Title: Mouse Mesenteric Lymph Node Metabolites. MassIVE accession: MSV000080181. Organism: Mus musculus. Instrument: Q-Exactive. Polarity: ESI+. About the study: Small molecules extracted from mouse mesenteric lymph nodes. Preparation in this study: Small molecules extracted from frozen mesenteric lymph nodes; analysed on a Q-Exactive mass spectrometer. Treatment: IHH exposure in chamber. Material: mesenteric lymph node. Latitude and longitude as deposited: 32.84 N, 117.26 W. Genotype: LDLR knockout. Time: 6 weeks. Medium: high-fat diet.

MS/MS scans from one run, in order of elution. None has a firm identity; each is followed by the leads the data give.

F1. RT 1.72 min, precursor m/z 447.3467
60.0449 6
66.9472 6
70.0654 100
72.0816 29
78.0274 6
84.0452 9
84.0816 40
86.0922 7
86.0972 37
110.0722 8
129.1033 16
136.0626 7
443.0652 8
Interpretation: Small ions: 129.1033 C6H13N2O+, 86.0972 C5H12N+, 84.0816 C5H10N+, 72.0816 C4H10N+, 70.0654 C4H8N+.

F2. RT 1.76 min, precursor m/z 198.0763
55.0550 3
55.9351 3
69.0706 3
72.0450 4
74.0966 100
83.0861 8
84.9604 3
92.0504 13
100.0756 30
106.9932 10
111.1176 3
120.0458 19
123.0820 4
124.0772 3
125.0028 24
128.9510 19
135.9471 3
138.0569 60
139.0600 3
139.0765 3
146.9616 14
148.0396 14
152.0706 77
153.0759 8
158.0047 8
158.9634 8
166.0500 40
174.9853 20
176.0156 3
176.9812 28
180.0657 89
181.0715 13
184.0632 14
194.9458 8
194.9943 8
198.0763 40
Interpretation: Neutral losses: H2O to 180.0657, CH4O to 166.0500, CH2O2 to 152.0706. Ion formula probably C9H12NO4+. May be an in-source fragment.

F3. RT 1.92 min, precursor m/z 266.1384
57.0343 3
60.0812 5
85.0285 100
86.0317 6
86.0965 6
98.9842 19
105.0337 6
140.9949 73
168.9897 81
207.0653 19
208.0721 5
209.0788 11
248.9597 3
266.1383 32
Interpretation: Neutral losses: C3H9N to 207.0653. Main product ions: 207.0653 C11H11O4+, 85.0285 C4H5O2+. The ion is C14H20NO4+. Some main peaks are unassigned, so the spectrum may be mixed.

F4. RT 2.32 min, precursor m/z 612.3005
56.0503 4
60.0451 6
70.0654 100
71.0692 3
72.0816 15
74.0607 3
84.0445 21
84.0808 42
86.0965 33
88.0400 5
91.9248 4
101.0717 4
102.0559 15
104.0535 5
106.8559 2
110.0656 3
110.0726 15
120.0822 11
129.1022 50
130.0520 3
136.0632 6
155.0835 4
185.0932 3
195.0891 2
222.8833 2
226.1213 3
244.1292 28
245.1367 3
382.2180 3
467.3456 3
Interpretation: Small ions: 86.0965 C5H12N+, 84.0808 C5H10N+, 84.0445 C4H6NO+, 72.0816 C4H10N+, 70.0654 C4H8N+.

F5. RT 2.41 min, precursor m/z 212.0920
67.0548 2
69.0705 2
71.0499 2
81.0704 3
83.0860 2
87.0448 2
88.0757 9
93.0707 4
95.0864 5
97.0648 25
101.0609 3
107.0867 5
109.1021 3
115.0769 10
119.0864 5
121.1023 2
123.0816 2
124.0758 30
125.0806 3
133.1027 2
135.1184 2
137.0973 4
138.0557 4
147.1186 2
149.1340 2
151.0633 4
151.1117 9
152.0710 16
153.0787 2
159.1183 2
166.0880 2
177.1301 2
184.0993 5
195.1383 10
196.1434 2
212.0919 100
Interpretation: Neutral losses: C2H4O2 to 152.0710. Ion formula probably C10H14NO4+.
Structure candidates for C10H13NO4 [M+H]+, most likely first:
- Farinomalein, CC(C)C1=CC(=O)N(CCC(=O)O)C1=O (0.36)
- none of these (0.64)

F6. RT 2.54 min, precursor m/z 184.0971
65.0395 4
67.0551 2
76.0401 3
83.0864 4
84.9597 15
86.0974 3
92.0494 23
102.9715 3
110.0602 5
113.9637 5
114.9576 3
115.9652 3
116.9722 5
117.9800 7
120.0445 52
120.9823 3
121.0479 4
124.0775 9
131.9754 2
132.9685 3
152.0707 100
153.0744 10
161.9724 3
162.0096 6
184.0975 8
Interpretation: Neutral losses: CH4O to 152.0707. Peaks explained: 152.0707 C8H10NO2+, 120.0445 C7H6NO+, 110.0602 C6H8NO+, 92.0494 C6H6N+. Likely formula C9H13NO3 ([M+H]+, ion C9H14NO3+).

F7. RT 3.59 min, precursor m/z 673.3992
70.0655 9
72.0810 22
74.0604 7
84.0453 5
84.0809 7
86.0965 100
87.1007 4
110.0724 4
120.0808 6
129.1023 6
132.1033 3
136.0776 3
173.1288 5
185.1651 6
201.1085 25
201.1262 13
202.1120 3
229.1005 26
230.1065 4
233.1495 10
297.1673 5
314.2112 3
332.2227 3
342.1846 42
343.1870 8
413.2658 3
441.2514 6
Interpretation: Small ions: 86.0965 C5H12N+, 84.0809 C5H10N+, 74.0604 C3H8NO+, 72.0810 C4H10N+, 70.0655 C4H8N+.

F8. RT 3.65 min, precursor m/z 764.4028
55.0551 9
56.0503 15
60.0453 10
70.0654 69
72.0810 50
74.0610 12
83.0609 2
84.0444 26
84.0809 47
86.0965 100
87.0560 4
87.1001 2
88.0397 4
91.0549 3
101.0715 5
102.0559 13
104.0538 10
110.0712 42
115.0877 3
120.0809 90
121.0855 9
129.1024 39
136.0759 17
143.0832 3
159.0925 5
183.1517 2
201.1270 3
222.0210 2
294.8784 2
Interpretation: Small ions: 120.0809 C8H10N+, 86.0965 C5H12N+, 84.0809 C5H10N+, 72.0810 C4H10N+, 70.0654 C4H8N+.

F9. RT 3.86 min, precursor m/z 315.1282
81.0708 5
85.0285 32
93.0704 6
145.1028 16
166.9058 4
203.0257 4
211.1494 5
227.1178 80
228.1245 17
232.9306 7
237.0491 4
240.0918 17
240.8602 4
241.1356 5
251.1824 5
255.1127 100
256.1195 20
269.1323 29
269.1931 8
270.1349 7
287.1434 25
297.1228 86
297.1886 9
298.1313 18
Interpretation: Small ions: 93.0704 C7H9+, 85.0285 C4H5O2+.

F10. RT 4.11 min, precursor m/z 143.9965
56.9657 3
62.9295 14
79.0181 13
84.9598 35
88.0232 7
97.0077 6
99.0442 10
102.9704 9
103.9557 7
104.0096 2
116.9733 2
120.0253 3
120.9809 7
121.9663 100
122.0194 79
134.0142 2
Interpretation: Likely inorganic or metal-containing ion. A better scan would help confirm this.

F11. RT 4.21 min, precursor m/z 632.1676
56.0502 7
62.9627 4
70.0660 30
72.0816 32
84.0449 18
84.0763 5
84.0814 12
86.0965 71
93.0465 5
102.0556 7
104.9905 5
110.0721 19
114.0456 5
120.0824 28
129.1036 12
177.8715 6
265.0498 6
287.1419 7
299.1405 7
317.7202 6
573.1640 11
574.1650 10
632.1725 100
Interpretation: Small ions: 129.1036 C6H13N2O+, 86.0965 C5H12N+, 84.0449 C4H6NO+, 72.0816 C4H10N+, 70.0660 C4H8N+.

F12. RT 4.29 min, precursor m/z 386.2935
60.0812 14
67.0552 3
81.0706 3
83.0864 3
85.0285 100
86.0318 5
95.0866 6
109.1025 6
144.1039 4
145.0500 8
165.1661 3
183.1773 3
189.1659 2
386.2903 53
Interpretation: Ion formula probably C21H40NO5+.

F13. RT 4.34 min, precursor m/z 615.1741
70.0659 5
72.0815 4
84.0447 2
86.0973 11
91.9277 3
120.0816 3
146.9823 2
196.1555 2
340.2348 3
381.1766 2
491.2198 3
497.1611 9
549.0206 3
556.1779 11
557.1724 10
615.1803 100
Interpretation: Small ions: 120.0816 C8H10N+, 86.0973 C5H12N+, 84.0447 C4H6NO+, 72.0815 C4H10N+, 70.0659 C4H8N+.

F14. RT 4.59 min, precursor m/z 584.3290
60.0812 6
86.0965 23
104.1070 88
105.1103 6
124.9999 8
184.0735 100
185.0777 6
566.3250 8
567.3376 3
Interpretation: Tentatively the lipid LPC 22:6;O (C30H50NO8P, [M+H]+).

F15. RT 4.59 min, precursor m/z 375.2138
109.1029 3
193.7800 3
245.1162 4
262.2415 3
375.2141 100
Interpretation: The ion is C20H32NaO5+. A better scan would help confirm this.

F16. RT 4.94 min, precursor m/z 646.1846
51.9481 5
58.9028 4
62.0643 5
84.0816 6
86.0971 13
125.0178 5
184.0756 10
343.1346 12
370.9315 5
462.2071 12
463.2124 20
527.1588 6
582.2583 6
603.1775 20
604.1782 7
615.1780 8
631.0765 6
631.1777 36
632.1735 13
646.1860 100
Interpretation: Neutral losses: HNCO to 603.1775. Small ions: 86.0971 C5H12N+, 84.0816 C5H10N+.
